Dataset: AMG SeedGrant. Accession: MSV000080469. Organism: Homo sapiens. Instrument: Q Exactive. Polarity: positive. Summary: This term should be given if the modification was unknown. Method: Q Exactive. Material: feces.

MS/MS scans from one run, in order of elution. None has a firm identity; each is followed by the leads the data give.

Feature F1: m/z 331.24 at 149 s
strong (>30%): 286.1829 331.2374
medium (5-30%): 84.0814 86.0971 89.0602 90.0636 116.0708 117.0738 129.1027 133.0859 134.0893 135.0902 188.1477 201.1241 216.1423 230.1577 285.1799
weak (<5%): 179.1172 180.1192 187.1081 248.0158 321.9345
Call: Fragments with one fitting formula: 129.1027 C6H13N2O+, 116.0708 C5H10NO2+, 89.0602 C4H9O2+, 86.0971 C5H12N+, 84.0814 C5H10N+. Possible markers: 89.0602 (polyethylene glycol unit), 86.0971 (leucine or isoleucine immonium). Formula: undetermined. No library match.

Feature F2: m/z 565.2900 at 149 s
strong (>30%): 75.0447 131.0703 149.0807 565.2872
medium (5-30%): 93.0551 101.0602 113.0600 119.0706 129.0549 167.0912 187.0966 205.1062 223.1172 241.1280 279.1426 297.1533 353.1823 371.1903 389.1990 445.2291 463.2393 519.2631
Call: Fragments with one fitting formula: 131.0703 C6H11O3+, 129.0549 C6H9O3+, 119.0706 C5H11O3+, 113.0600 C6H9O2+, 101.0602 C5H9O2+, 93.0551 C3H9O3+, 75.0447 C3H7O2+. Formula: undetermined. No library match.

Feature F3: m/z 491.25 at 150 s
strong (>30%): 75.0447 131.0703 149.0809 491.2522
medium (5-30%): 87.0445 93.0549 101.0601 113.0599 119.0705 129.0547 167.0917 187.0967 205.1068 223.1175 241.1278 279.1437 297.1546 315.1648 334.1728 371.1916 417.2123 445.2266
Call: Fragments with one fitting formula: 131.0703 C6H11O3+, 129.0547 C6H9O3+, 119.0705 C5H11O3+, 113.0599 C6H9O2+, 101.0601 C5H9O2+, 93.0549 C3H9O3+, 87.0445 C4H7O2+, 75.0447 C3H7O2+. Formula: undetermined. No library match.

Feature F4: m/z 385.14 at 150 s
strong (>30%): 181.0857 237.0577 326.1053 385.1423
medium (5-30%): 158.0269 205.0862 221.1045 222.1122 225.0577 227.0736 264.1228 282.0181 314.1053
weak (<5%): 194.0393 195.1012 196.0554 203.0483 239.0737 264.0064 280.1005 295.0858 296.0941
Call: Formula: undetermined. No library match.

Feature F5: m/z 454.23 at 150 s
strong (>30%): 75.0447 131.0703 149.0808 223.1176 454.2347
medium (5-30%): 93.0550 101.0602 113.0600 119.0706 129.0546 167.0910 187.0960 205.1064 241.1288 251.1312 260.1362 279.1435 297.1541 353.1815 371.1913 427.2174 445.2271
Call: Fragments with one fitting formula: 131.0703 C6H11O3+, 129.0546 C6H9O3+, 119.0706 C5H11O3+, 113.0600 C6H9O2+, 101.0602 C5H9O2+, 93.0550 C3H9O3+, 75.0447 C3H7O2+. Formula: undetermined. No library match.

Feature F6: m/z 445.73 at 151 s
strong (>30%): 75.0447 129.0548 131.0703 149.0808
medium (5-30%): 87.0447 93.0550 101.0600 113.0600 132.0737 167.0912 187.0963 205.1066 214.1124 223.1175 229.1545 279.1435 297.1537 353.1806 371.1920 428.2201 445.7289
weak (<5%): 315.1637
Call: Fragments with one fitting formula: 131.0703 C6H11O3+, 129.0548 C6H9O3+, 113.0600 C6H9O2+, 101.0600 C5H9O2+, 93.0550 C3H9O3+, 87.0447 C4H7O2+, 75.0447 C3H7O2+. Formula: undetermined. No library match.

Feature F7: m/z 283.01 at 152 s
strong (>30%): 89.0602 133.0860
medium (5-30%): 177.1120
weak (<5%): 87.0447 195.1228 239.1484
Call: Formula: undetermined. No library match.

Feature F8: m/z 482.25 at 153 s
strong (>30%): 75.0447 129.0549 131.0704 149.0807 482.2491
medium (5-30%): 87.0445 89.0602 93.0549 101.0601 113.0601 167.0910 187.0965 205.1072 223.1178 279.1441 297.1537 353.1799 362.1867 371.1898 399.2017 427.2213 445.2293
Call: Fragments with one fitting formula: 131.0704 C6H11O3+, 129.0549 C6H9O3+, 113.0601 C6H9O2+, 101.0601 C5H9O2+, 93.0549 C3H9O3+, 89.0602 C4H9O2+, 87.0445 C4H7O2+, 75.0447 C3H7O2+. Formula: undetermined. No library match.

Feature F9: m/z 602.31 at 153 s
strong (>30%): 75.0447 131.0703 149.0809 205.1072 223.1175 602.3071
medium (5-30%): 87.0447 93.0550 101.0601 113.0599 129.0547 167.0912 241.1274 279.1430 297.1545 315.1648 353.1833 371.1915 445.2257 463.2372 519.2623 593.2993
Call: Fragments with one fitting formula: 131.0703 C6H11O3+, 129.0547 C6H9O3+, 113.0599 C6H9O2+, 101.0601 C5H9O2+, 93.0550 C3H9O3+, 87.0447 C4H7O2+, 75.0447 C3H7O2+. Formula: undetermined. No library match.

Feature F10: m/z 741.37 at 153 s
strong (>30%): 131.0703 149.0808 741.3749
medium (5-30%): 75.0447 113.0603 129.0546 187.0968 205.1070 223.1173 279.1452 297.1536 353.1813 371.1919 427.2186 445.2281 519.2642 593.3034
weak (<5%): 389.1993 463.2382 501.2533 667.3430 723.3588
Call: Fragments with one fitting formula: 131.0703 C6H11O3+, 129.0546 C6H9O3+, 113.0603 C6H9O2+, 75.0447 C3H7O2+. Formula: undetermined. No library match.

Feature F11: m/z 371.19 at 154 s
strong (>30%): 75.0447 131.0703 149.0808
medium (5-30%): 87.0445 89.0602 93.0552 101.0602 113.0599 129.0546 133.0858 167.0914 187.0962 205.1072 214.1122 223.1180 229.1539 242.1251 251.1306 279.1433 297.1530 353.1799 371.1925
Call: Fragments with one fitting formula: 131.0703 C6H11O3+, 129.0546 C6H9O3+, 113.0599 C6H9O2+, 101.0602 C5H9O2+, 93.0552 C3H9O3+, 89.0602 C4H9O2+, 87.0445 C4H7O2+, 75.0447 C3H7O2+. Possible markers: 89.0602 (polyethylene glycol unit). Formula: undetermined. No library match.

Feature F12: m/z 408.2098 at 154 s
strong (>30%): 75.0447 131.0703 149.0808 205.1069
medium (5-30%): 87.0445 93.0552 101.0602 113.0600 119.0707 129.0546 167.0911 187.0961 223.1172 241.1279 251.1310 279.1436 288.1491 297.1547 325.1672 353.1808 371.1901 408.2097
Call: Fragments with one fitting formula: 131.0703 C6H11O3+, 129.0546 C6H9O3+, 119.0707 C5H11O3+, 113.0600 C6H9O2+, 101.0602 C5H9O2+, 93.0552 C3H9O3+, 87.0445 C4H7O2+, 75.0447 C3H7O2+. Formula: undetermined. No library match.

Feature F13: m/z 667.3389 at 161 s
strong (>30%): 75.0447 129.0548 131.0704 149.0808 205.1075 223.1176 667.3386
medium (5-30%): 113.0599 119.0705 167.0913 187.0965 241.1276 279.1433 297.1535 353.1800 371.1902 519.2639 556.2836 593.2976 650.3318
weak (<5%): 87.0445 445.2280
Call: Fragments with one fitting formula: 131.0704 C6H11O3+, 129.0548 C6H9O3+, 119.0705 C5H11O3+, 113.0599 C6H9O2+, 75.0447 C3H7O2+. Formula: undetermined. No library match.

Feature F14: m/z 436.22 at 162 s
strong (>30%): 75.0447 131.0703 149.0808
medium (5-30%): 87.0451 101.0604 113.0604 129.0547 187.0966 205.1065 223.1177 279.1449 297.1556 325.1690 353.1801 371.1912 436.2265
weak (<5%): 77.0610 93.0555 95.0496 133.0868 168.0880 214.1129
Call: Fragments with one fitting formula: 131.0703 C6H11O3+, 129.0547 C6H9O3+, 113.0604 C6H9O2+, 101.0604 C5H9O2+, 75.0447 C3H7O2+. Formula: undetermined. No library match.

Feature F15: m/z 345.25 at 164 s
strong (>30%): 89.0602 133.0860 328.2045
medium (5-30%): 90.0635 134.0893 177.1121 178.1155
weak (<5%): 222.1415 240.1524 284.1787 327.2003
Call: Fragments with one fitting formula: 89.0602 C4H9O2+. Possible markers: 89.0602 (polyethylene glycol unit). Formula: undetermined. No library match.

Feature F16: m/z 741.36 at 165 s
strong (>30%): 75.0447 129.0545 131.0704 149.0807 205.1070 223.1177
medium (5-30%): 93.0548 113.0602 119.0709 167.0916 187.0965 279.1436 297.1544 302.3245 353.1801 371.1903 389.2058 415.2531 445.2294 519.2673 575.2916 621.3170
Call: Fragments with one fitting formula: 131.0704 C6H11O3+, 119.0709 C5H11O3+, 113.0602 C6H9O2+, 93.0548 C3H9O3+, 75.0447 C3H7O2+. Formula: undetermined. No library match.

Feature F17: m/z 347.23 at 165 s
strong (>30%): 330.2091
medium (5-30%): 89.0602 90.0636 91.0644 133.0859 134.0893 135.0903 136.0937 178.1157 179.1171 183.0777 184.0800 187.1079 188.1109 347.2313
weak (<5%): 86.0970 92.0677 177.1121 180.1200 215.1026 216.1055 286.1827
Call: Fragments with one fitting formula: 89.0602 C4H9O2+. Possible markers: 89.0602 (polyethylene glycol unit). Formula: undetermined. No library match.

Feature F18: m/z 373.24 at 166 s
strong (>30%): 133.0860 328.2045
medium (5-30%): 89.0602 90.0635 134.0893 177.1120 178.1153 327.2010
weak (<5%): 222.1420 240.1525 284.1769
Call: Fragments with one fitting formula: 89.0602 C4H9O2+. Possible markers: 89.0602 (polyethylene glycol unit). Formula: undetermined. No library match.

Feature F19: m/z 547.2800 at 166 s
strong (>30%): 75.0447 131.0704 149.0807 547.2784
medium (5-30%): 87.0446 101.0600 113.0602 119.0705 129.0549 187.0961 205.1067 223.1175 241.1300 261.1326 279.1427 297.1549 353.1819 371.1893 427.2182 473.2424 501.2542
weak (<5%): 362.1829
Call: Tentative composition C23H40N5O10+. What was isolated is the M+1 isotope of that ion.

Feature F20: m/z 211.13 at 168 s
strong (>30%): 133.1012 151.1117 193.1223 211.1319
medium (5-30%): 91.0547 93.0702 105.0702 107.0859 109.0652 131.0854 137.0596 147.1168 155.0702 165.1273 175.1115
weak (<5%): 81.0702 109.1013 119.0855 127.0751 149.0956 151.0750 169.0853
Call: Formula: undetermined. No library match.

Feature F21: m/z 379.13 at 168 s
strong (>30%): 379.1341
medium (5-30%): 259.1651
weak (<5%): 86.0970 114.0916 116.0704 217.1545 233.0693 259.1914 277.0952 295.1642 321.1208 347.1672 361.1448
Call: Fragments with one fitting formula: 114.0916 C6H12NO+, 86.0970 C5H12N+. Formula: undetermined. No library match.

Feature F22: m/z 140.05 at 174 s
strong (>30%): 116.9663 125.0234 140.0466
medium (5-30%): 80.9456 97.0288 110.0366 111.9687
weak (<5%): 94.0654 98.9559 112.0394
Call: Formula: undetermined. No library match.
